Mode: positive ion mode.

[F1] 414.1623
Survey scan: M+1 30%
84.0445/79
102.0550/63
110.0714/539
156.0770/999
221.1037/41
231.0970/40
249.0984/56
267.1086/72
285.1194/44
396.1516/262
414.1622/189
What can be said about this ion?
Tentatively NC(CCC(=O)O)C(=O)NC(CCC(=O)O)C(=O)NC(Cc1cnc[nH]1)C(=O)O or a related isomer (C16H23N5O8, [M+H]+). Class: Polypeptides. RT 39 s. Collision energy 32.
Candidates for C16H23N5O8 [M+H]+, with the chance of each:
  NC(CCC(=O)O)C(=O)NC(CCC(=O)O)C(=O)NC(Cc1cnc[nH]1)C(=O)O (0.64)
  none of these (0.36)
Fragment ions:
  84.0445 C4H6NO+
  102.0550 C4H8NO2+
  110.0714 C5H8N3+
  156.0770 C6H10N3O2+
  221.1037 C10H13N4O2+ (C6H11NO6 lost)
  249.0984 C11H13N4O3+ (C5H11NO5 lost)
  285.1194 C11H17N4O5+ (C5H7NO3 lost)
  396.1516 C16H22N5O7+ (H2O lost)
  414.1622 precursor

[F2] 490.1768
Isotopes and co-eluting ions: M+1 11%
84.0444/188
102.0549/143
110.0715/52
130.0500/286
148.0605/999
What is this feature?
Probably not a sample metabolite as such: magnesium adduct ion, MgC17H30N4O11+. RT 40 s. Collision energy 32.

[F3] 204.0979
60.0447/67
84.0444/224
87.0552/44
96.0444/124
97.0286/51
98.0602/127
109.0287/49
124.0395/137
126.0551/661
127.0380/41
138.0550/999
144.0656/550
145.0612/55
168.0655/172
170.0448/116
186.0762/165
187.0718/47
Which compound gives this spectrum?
Likely formula C7H13N3O4 ([M+H]+, ion C7H14N3O4+). The spectrum may be mixed. RT 41 s. Collision energy 32.
Fragment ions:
  60.0447 C2H6NO+ (C5H8N2O3 lost)
  84.0444 C4H6NO+ (C3H8N2O3 lost)
  87.0552 C3H7N2O+ (C4H7NO3 lost)
  96.0444 C5H6NO+ (C2H8N2O3 lost)
  97.0286 C5H5O2+ (C2H9N3O2 lost)
  98.0602 C5H8NO+ (C2H6N2O3 lost)
  109.0287 C6H5O2+ (CH9N3O2 lost)
  124.0395 C6H6NO2+ (CH8N2O2 lost)
  126.0551 C6H8NO2+ (CH6N2O2 lost)
  144.0656 C6H10NO3+ (CH4N2O lost)
  145.0612 C5H9N2O3+ (C2H5NO lost)
  187.0718 C7H11N2O4+ (NH3 lost)

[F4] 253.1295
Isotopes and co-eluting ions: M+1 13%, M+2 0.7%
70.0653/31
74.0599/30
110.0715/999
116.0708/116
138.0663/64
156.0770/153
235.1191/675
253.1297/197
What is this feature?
Tentatively Histidylproline, NC(Cc1c[nH]cn1)C(=O)N1CCCC1C(=O)O or a related isomer (C11H16N4O3, [M+H]+). RT 42 s. Collision energy 32.
Candidates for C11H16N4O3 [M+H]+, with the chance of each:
  Histidylproline, NC(Cc1c[nH]cn1)C(=O)N1CCCC1C(=O)O (0.54)
  Pro-His, O=C(O)C(Cc1cnc[nH]1)NC(=O)C1CCCN1 (0.03)
  none of these (0.43)
Fragment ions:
  110.0715 C5H8N3+ (C6H9NO3 lost)
  116.0708 C5H10NO2+ (C6H7N3O lost)
  138.0663 C6H8N3O+ (C5H9NO2 lost)
  156.0770 C6H10N3O2+ (C5H7NO lost)
  235.1191 C11H15N4O2+ (H2O lost)
  253.1297 precursor

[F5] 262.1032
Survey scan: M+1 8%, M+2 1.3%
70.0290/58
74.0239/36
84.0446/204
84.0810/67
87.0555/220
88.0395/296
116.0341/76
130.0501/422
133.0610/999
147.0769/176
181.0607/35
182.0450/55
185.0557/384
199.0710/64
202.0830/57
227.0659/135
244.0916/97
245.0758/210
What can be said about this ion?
Tentatively NC(=O)CCC(NC(=O)CC(N)C(=O)O)C(=O)O or a related isomer (C9H15N3O6, [M+H]+). RT 40 s. Collision energy 32.
Candidates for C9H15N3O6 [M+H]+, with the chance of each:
  NC(=O)CCC(NC(=O)CC(N)C(=O)O)C(=O)O (0.27)
  aspartylglutamine, NC(=O)CCC(NC(=O)C(N)CC(=O)O)C(=O)O (0.12)
  gamma-Glutamylasparagine, NC(=O)CC(NC(=O)CCC(N)C(=O)O)C(=O)O (0.06)
  none of these (0.55)
Fragment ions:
  70.0290 C3H4NO+ (C6H12N2O5 lost)
  84.0446 C4H6NO+ (C5H10N2O5 lost)
  84.0810 C5H10N+ (C4H6N2O6 lost)
  87.0555 C3H7N2O+ (C6H9NO5 lost)
  88.0395 C3H6NO2+ (C6H10N2O4 lost)
  116.0341 C4H6NO3+ (C5H10N2O3 lost)
  130.0501 C5H8NO3+ (C4H8N2O3 lost)
  133.0610 C4H9N2O3+ (C5H7NO3 lost)
  147.0769 C5H11N2O3+ (C4H5NO3 lost)
  182.0450 C8H8NO4+ (CH8N2O2 lost)
  185.0557 C7H9N2O4+ (C2H7NO2 lost)
  199.0710 C8H11N2O4+ (CH5NO2 lost)
  202.0830 C7H12N3O4+ (C2H4O2 lost)
  227.0659 C9H11N2O5+ (H2O + NH3 lost)

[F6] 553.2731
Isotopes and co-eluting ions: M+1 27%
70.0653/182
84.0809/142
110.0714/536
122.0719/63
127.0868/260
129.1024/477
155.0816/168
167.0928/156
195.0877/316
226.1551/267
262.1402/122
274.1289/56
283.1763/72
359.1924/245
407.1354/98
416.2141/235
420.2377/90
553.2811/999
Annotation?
Fragments with one fitting formula: 167.0928 C7H11N4O+, 155.0816 C7H11N2O2+, 129.1024 C6H13N2O+, 127.0868 C6H11N2O+, 110.0714 C5H8N3+, 84.0809 C5H10N+, 70.0653 C4H8N+. Commonly read as 110.0714 (histidine immonium), 84.0809 (lysine or pipecolate immonium), 70.0653 (proline immonium), though other structures fit. No confident formula. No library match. RT 43 s. Collision energy 32.

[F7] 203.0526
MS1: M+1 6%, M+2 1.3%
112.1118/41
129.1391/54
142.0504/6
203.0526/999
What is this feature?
Ion formula probably C6H12NaO6+. This scan alone may not settle the call. RT 41 s. Collision energy 32.

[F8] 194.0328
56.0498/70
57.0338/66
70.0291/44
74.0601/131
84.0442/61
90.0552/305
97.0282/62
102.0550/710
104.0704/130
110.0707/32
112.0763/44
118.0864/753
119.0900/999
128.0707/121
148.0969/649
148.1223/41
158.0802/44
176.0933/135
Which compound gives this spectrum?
Ion formula probably C4H9N3O4P+. Another ion of the same compound would help confirm this. Much of the strong signal is not assigned to this ion. RT 40 s. Collision energy 32.

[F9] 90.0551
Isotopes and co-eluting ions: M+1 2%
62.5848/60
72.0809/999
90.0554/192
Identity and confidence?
Composition C3H8NO2+; not identified further. This scan alone may not settle the call. Much of the strong signal is not assigned to this ion. RT 40 s. Collision energy 32.

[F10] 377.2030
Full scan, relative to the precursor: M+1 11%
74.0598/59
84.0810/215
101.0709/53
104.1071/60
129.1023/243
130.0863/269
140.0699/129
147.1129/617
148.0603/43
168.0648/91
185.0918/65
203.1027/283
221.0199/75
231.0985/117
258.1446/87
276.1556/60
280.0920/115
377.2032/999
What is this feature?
Tentatively TEK, CC(O)C(N)C(=O)NC(CCC(=O)O)C(=O)NC(CCCCN)C(=O)O or a related isomer (C15H28N4O7, [M+H]+). RT 39 s. Collision energy 32.
Candidates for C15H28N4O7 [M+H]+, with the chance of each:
  TEK, CC(O)C(N)C(=O)NC(CCC(=O)O)C(=O)NC(CCCCN)C(=O)O (0.28)
  none of these (0.72)
Fragment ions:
  74.0598 C3H8NO+
  84.0810 C5H10N+
  101.0709 C4H9N2O+
  104.1071 C5H14NO+
  129.1023 C6H13N2O+
  130.0863 C6H12NO2+
  140.0699 C7H10NO2+
  147.1129 C6H15N2O2+
  148.0603 C5H10NO4+
  168.0648 C8H10NO3+
  185.0918 C8H13N2O3+ (C7H16N2O4 lost)
  203.1027 C8H15N2O4+ (C7H14N2O3 lost)
  231.0985 C9H15N2O5+ (C6H14N2O2 lost)
  258.1446 C11H20N3O4+ (C4H9NO3 lost)
  276.1556 C11H22N3O5+ (C4H7NO2 lost)
  377.2032 precursor

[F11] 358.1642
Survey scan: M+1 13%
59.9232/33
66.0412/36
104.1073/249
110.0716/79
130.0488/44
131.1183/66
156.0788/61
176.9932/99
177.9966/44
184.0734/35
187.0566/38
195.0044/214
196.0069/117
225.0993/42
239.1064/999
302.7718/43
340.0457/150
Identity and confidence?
Candidate ion formulas, none certain: C14H25N5O4P+ 0.67. The first would be C14H24N5O4P as [M+H]+. Assuming C14H25N5O4P+: assigned ions: 156.0788 C4H15NO3P+, 131.1183 C6H15N2O+, 110.0716 C5H8N3+, 104.1073 C5H14NO+. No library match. RT 39 s. Collision energy 32.

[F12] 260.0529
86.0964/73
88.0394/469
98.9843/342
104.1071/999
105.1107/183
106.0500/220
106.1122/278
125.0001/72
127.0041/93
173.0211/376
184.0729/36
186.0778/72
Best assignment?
[M+H]+ of C6H14NO8P, probably glycero-3-phosphoserine, NC(COP(=O)(O)OCC(O)CO)C(=O)O. The spectrum may be mixed. RT 40 s. Collision energy 32.
Candidates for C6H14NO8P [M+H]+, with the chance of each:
  glycero-3-phosphoserine, NC(COP(=O)(O)OCC(O)CO)C(=O)O (0.74)
  NC(COP(=O)(O)OC(CO)CO)C(=O)O (0.05)
  none of these (0.21)
Fragment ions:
  86.0964 C5H12N+ (CH3O8P lost)
  88.0394 C3H6NO2+ (C3H9O6P lost)
  98.9843 H4O4P+ (C6H11NO4 lost)
  104.1071 C5H14NO+ (CHO7P lost)
  106.0500 C3H8NO3+ (C3H7O5P lost)
  125.0001 C2H6O4P+ (C4H9NO4 lost)
  173.0211 C3H10O6P+ (C3H5NO2 lost)

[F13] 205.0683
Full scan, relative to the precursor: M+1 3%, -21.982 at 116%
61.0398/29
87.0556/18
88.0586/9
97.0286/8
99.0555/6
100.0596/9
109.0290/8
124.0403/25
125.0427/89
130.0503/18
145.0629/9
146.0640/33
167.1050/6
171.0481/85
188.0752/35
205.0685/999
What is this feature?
Composition C6H14NaO6+; not identified further. Another ion of the same compound would help confirm this. RT 40 s. Collision energy 32.

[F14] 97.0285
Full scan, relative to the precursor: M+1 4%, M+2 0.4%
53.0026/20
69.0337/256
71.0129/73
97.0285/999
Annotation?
Likely formula C5H4O2 ([M+H]+, ion C5H5O2+). RT 41 s. Collision energy 32.
Candidates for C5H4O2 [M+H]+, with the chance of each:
  4-Pyrone, O=c1ccocc1 (0.27)
  2,5-dioxabicyclo[4.1.0]hepta-1(6),3-diene, C1=COC2=C(C2)O1 (0.05)
  none of these (0.68)
Fragment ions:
  53.0026 C3HO+ (C2H4O lost)
  69.0337 C4H5O+ (CO lost)
  71.0129 C3H3O2+ (C2H2 lost)
  97.0285 precursor

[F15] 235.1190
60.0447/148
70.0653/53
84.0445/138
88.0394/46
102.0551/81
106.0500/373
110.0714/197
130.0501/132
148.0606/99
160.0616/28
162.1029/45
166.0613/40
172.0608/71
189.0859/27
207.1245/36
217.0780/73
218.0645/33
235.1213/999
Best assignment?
Fragments with one fitting formula: 162.1029 C9H12N3+, 160.0616 C7H6N5+, 110.0714 C5H8N3+, 102.0551 C4H8NO2+, 88.0394 C3H6NO2+, 84.0445 C4H6NO+, 70.0653 C4H8N+, 60.0447 C2H6NO+. Commonly read as 110.0714 (histidine immonium), 84.0445 (glutamate or glutamine fragment), though other structures fit. No confident formula. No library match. The spectrum may be mixed. RT 43 s. Collision energy 32.

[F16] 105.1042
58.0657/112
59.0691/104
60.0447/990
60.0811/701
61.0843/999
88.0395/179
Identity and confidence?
Fragments with one fitting formula: 60.0811 C3H10N+, 60.0447 C2H6NO+, 58.0657 C3H8N+. No confident formula. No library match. The spectrum may be mixed. RT 40 s. Collision energy 32.

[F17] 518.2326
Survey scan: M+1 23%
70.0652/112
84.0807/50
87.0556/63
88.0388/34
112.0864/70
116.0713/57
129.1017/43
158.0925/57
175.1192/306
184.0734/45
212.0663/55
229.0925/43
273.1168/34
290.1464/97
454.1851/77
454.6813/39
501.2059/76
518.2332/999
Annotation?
Ion formula probably C18H40N5O8S2+. Another ion of the same compound would help confirm this. RT 40 s. Collision energy 32.
Fragment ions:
  70.0652 C4H8N+
  84.0807 C5H10N+
  87.0556 C3H7N2O+
  88.0388 C3H6NO2+
  112.0864 C5H10N3+
  116.0713 C5H10NO2+
  129.1017 C6H13N2O+
  158.0925 C6H12N3O2+
  175.1192 C6H15N4O2+
  184.0734 C9H12O4+•
  212.0663 C8H10N3O4+
  501.2059 C18H37N4O8S2+ (NH3 lost)
  518.2332 precursor

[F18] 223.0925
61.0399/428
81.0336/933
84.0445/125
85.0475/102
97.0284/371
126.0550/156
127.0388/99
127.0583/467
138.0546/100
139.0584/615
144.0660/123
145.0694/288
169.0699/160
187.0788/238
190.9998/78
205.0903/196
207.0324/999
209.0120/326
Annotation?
Ion formula probably C7H15N2O6+. The spectrum may be mixed. RT 41 s. Collision energy 32.

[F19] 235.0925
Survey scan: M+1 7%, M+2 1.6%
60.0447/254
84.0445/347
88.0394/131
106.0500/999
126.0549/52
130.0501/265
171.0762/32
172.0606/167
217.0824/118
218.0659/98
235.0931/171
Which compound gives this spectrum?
[M+H]+ of C8H14N2O6, probably NC(CCC(=O)NC(CO)C(=O)O)C(=O)O. RT 40 s. Collision energy 32.
Candidates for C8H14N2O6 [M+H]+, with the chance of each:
  NC(CCC(=O)NC(CO)C(=O)O)C(=O)O (0.77)
  none of these (0.23)
Fragment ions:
  60.0447 C2H6NO+ (C6H9NO5 lost)
  84.0445 C4H6NO+ (C4H9NO5 lost)
  88.0394 C3H6NO2+ (C5H9NO4 lost)
  106.0500 C3H8NO3+ (C5H7NO3 lost)
  126.0549 C6H8NO2+ (C2H7NO4 lost)
  130.0501 C5H8NO3+ from *C(=O)CCC(N)C(=O)O
  172.0606 C7H10NO4+ (CH5NO2 lost)
  217.0824 C8H13N2O5+ (H2O lost)
  218.0659 C8H12NO6+ (NH3 lost)
  235.0931 precursor

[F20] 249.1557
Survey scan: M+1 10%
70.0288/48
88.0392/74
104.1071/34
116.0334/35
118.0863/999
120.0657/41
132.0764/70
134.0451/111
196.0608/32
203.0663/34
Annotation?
Ion formula probably C9H21N4O4+. RT 42 s. Collision energy 32.
Fragment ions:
  70.0288 C3H4NO+ (C6H17N3O3 lost)
  88.0392 C3H6NO2+ (C6H15N3O2 lost)
  118.0863 C5H12NO2+ (C4H9N3O2 lost)
  120.0657 C4H10NO3+ (C5H11N3O lost)
  132.0764 C4H10N3O2+ (C5H11NO2 lost)
  134.0451 C4H8NO4+ (C5H13N3 lost)

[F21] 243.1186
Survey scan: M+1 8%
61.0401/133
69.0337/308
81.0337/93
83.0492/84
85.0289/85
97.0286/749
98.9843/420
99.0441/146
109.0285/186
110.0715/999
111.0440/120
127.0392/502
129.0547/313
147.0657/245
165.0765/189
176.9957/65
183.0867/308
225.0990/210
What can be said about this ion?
Fragments with one fitting formula: 110.0715 C5H8N3+, 85.0289 C4H5O2+. Commonly read as 110.0715 (histidine immonium), though other structures fit. No confident formula. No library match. RT 40 s. Collision energy 32.

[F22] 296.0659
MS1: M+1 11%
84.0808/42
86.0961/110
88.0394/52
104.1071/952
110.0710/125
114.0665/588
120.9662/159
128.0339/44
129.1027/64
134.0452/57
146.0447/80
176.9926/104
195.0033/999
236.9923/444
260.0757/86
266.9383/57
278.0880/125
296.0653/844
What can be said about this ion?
Composition C8H20KNO6P+; not identified further. This scan alone may not settle the call. RT 40 s. Collision energy 32.

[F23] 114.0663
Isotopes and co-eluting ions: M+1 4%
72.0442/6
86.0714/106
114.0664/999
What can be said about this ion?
[M+H]+ of C4H7N3O; best candidate, uncertain: Creatinine, CN1CC(=O)NC1=N. This scan alone may not settle the call. RT 40 s. Collision energy 32.
Candidates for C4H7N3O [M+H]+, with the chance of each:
  Creatinine, CN1CC(=O)NC1=N (0.55)
  none of these (0.45)
Fragment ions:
  72.0442 C3H6NO+ (CH2N2 lost)
  86.0714 C3H8N3+ (CO lost)
  114.0664 precursor

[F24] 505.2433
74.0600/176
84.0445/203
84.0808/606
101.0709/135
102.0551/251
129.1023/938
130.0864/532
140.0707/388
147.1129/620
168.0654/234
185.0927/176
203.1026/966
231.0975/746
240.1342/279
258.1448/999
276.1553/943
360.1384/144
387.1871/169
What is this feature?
Fragments with one fitting formula: 168.0654 C8H10NO3+, 147.1129 C6H15N2O2+, 140.0707 C7H10NO2+, 130.0864 C6H12NO2+, 129.1023 C6H13N2O+, 102.0551 C4H8NO2+, 101.0709 C4H9N2O+, 84.0808 C5H10N+, 84.0445 C4H6NO+, 74.0600 C3H8NO+. Commonly read as 84.0808 (lysine or pipecolate immonium), 84.0445 (glutamate or glutamine fragment), though other structures fit. No confident formula. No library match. RT 43 s. Collision energy 32.

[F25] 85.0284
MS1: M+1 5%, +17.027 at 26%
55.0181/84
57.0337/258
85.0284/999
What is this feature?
Likely formula C4H4O2 ([M+H]+, ion C4H5O2+). RT 41 s. Collision energy 32.
Candidates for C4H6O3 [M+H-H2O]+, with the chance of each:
  T-HCA, O=C(O)C=CCO (0.11)
  none of these (0.89)
Fragment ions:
  55.0181 C3H3O+ (CH2O lost)
  57.0337 C3H5O+ (CO lost)
  85.0284 precursor

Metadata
Acquired on: Thermo Q Exactive HF-X Orbitrap
Study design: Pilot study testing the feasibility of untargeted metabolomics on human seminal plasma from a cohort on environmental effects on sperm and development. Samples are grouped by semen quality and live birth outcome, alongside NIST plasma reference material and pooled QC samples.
Run type: pooled QC
Sample: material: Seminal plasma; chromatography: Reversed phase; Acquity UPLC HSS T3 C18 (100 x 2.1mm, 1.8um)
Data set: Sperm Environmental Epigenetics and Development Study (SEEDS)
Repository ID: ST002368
